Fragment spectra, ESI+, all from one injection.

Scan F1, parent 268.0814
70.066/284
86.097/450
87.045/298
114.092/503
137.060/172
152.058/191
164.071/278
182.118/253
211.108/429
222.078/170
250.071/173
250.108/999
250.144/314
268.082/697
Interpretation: Neutral losses: H2O to 250.071, CH2O2 to 222.078. Fragments with one fitting formula: 114.092 C6H12NO+, 87.045 C4H7O2+, 86.097 C5H12N+, 70.066 C4H8N+. Eluted at 5.3 min.

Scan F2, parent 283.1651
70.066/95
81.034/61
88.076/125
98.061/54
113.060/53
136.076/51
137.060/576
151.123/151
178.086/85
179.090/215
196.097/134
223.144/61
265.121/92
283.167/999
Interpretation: Ion formula probably C14H23N2O4+. (p = 0.81). Eluted at 5.3 min.
Assigned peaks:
- 70.066 = C4H8N+
- 81.034 = C5H5O+
- 88.076 = C4H10NO+
- 98.061 = C5H8NO+
- 113.060 = C6H9O2+
- 136.076 = C8H10NO+
- 137.060 = C8H9O2+
- 151.123 = C9H15N2+
- 178.086 = C10H12NO2+
- 196.097 = C10H14NO3+ (loss of C4H9NO)
- 223.144 = C12H19N2O2+ (loss of C2H4O2)
- 283.167 = C14H23N2O4+ (precursor)

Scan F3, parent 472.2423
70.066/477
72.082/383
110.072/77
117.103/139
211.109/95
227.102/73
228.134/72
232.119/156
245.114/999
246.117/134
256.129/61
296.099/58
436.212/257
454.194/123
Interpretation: Fragments with one fitting formula: 117.103 C5H13N2O+, 110.072 C5H8N3+, 72.082 C4H10N+, 70.066 C4H8N+. Eluted at 5.3 min.

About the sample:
Source given for the study: cereal vinegar sediment (food)
Instrument: Q Exactive HF-X
Preparation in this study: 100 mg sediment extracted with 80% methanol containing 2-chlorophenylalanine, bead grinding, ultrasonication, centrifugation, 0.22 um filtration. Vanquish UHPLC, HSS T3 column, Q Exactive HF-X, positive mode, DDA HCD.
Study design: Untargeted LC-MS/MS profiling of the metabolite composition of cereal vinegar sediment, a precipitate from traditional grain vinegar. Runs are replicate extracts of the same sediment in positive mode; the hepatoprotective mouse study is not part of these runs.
Extract: 80% methanol
Material: cereal vinegar sediment
Method: positive mode, HSS T3, Q Exactive HF-X
Dataset: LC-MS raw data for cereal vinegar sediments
